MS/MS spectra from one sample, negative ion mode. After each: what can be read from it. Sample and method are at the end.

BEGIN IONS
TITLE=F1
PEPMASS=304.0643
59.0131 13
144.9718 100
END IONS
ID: Reads as inorganic or metal-containing ion. A better scan would help confirm this. (p = 0.71). Eluted at 2.7 min. Collision energy 30.

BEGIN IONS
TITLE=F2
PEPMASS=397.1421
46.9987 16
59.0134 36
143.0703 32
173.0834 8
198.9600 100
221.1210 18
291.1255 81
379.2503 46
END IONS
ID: Best ion formula, uncertain: C18H25N2O6S-. Another ion of the same compound would help confirm this. The spectrum may be mixed. Eluted at 2.7 min. Collision energy 30.

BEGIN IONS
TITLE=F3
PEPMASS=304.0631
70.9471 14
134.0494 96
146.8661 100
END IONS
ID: Reads as inorganic or metal-containing ion. A better scan would help confirm this. (p = 0.78). Eluted at 2.7 min. Collision energy 30.

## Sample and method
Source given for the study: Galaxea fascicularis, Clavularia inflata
Instrument: ABI Sciex 6600 TripleTOF
This injection: material: whole coral holobiont; treatment: heat stress (33 °C); time: 72 h; method: HILIC, negative mode; chromatography: HILIC; ACQUITY UPLC BEH Amide (100 x 2.1mm,1.7um)
Project: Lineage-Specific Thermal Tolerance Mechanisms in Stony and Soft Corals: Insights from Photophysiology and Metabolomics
